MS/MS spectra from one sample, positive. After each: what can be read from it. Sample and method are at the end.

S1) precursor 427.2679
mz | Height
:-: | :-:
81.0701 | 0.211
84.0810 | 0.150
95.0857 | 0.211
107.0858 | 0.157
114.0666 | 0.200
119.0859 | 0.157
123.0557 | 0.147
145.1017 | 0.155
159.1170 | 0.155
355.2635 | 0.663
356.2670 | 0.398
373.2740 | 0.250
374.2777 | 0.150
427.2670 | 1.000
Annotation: By mass alone: 119.0859 C9H11+, 114.0666 C4H8N3O+, 107.0858 C8H11+, 95.0857 C7H11+, 81.0701 C6H9+. Formula: undetermined. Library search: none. RT 222 s.

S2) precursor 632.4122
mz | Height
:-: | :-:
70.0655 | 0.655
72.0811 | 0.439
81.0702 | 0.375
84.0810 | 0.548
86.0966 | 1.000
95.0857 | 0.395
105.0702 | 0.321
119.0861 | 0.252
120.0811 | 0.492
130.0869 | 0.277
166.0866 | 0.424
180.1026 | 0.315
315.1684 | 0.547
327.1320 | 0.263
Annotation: By mass alone: 120.0811 C8H10N+, 86.0966 C5H12N+, 84.0810 C5H10N+, 72.0811 C4H10N+, 70.0655 C4H8N+. Tentative formulas, best first: C31H58N3O10+, score 0.76. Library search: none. RT 232 s.

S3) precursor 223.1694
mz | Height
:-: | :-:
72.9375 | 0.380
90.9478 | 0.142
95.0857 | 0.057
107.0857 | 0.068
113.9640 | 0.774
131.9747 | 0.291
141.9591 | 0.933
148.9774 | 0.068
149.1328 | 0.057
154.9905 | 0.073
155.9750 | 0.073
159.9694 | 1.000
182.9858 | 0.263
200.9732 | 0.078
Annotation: Tentative composition C14H23O2+. The call may need more than this one scan. Much of the strong signal is not assigned to this ion. RT 238 s.

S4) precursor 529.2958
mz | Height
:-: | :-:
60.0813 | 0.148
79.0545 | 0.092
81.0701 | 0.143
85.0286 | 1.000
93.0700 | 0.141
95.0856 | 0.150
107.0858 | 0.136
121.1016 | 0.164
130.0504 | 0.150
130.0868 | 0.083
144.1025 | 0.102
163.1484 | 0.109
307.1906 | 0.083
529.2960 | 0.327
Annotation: By mass alone: 130.0504 C5H8NO3+, 95.0856 C7H11+, 85.0286 C4H5O2+, 81.0701 C6H9+, 60.0813 C3H10N+. Tentative formulas, best first: C26H45N2O7S+, score 0.18. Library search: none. RT 242 s.

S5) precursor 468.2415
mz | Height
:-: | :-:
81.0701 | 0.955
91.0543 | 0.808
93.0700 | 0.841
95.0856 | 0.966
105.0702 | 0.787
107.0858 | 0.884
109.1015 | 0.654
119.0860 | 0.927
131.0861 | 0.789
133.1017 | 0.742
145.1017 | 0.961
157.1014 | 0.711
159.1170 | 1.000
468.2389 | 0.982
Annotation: By mass alone: 159.1170 C12H15+, 145.1017 C11H13+, 119.0860 C9H11+, 95.0856 C7H11+, 81.0701 C6H9+. Tentative formulas, best first: C24H38NO6S+, score 0.82. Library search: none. RT 242 s.

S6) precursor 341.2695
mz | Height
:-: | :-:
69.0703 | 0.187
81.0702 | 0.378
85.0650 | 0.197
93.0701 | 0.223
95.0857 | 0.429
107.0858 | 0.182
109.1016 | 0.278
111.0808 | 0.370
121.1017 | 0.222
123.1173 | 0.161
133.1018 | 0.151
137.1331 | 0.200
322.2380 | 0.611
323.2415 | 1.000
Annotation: By mass alone: 111.0808 C7H11O+, 109.1016 C8H13+, 95.0857 C7H11+, 93.0701 C7H9+, 81.0702 C6H9+. Formula: undetermined. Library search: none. RT 246 s.

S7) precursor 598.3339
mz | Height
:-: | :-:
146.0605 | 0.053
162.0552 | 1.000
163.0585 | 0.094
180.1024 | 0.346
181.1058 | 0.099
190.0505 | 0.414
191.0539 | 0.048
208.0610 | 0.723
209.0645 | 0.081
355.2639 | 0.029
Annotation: Tentative formulas, best first: C29H48N3O10+, score 0.26. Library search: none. RT 270 s.

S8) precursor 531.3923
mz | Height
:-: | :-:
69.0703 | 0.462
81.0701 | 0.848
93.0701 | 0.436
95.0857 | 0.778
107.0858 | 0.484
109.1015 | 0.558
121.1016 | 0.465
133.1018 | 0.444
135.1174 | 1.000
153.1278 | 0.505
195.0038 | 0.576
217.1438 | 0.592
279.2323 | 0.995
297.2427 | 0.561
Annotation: Likely formula C29H54O8 ([M+H]+, ion C29H55O8+). Estimated probability 0.70. RT 307 s.

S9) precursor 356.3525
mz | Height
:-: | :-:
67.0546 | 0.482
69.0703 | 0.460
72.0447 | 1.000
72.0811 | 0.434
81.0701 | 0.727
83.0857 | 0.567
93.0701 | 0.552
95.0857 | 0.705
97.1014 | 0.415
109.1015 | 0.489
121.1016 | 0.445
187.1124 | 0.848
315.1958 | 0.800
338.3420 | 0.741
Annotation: Losses from the precursor: H2O to 338.3420. Tentative composition C22H46NO2+. Estimated probability 0.84. RT 339 s.

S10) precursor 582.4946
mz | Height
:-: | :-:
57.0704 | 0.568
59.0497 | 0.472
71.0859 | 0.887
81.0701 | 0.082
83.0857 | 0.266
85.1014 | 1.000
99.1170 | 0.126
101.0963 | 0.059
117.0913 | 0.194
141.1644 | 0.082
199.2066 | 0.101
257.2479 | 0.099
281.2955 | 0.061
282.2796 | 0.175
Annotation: Tentatively CCCCCCCCCCCCOCC(C)OCC(C)OCC(C)OCC(C)OCC(C)OCCOCCO or a related isomer (C31H64O8, [M+NH4]+). Estimated probability 0.51. RT 353 s.
Candidates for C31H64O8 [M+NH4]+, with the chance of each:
11% CCCCCCCCCCOCC(C)OCC(C)OCC(C)OCC(C)OCC(C)OCC(C)OCC(C)O (in silico)
6% CCCCCCCCCCCCOCC(C)OCC(C)OCC(C)OCC(C)OCC(C)OCCOCCO
5% CCCCCCCCCCCCCOCC(C)OCC(C)OCC(C)OCC(C)OCCOCCOCCO
78% something else

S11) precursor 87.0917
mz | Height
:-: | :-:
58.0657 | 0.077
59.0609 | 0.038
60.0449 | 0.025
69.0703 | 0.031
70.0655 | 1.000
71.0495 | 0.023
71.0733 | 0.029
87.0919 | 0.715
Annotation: Losses from the precursor: NH3 to 70.0655. [M+H]+ of C4H10N2; best candidate, uncertain: Piperazine, C1CNCCN1. Estimated probability 0.70. RT 356 s.
Candidates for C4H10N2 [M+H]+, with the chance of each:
70% Piperazine, C1CNCCN1
4% pyrrolidin-3-amine, NC1CCNC1
26% something else

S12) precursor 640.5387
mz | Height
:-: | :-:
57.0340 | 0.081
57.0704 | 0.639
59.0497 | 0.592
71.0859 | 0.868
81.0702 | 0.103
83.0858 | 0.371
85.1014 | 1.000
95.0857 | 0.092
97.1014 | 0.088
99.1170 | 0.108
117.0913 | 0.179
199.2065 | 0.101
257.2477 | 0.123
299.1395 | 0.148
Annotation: Tentatively CCCCCCCCCCCCOCC(C)OCC(C)OCC(C)OCC(C)OCC(C)OCC(C)OCCOCCO or a related isomer (C34H70O9, [M+NH4]+). Class: Organooxygen compounds. Estimated probability 0.50. RT 357 s.
Candidates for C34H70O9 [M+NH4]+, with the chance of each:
14% CCCCCCCCCCCCOCC(C)OCC(C)OCC(C)OCC(C)OCC(C)OCC(C)OCCOCCO
5% CCCCCCCCCCOCC(C)OCC(C)OCC(C)OCC(C)OCC(C)OCC(C)OCC(C)OCC(C)O (in silico)
4% CCCCCCCCCCCCCOCC(C)OCC(C)OCC(C)OCC(C)OCC(C)OCCOCCOCCO
77% something else

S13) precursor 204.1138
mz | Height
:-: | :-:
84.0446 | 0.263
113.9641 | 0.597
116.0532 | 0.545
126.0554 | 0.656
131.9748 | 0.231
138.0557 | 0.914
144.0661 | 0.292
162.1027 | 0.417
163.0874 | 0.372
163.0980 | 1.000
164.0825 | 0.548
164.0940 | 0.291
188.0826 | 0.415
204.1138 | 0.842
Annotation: Losses from the precursor: C2H2O to 162.1027. Tentative composition C11H14N3O+. The call may need more than this one scan. RT 385 s.

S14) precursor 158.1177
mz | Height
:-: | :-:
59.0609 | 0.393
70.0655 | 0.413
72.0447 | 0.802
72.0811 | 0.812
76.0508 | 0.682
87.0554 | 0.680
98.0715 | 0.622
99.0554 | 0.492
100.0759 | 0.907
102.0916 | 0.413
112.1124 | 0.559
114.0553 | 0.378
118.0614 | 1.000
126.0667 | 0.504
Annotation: Losses from the precursor: CH2O2 to 112.1124. Likely formula C8H15NO2 ([M+H]+, ion C8H16NO2+). Estimated probability 0.91. RT 387 s.

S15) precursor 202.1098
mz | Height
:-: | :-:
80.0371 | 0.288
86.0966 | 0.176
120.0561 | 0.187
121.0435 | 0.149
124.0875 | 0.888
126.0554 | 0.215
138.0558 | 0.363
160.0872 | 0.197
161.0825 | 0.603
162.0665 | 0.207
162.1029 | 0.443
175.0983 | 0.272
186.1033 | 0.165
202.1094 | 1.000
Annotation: Losses from the precursor: HCN to 175.0983. Tentative composition C10H12N5+. The call may need more than this one scan. Estimated probability 0.65. RT 449 s.

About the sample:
Organism or sample type: Mus musculus
MS platform: Q-Exactive
Preparation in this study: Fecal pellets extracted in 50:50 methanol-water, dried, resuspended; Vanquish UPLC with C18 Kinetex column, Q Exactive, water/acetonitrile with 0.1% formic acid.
Sample metadata: material: feces
Dataset: assorted dataset
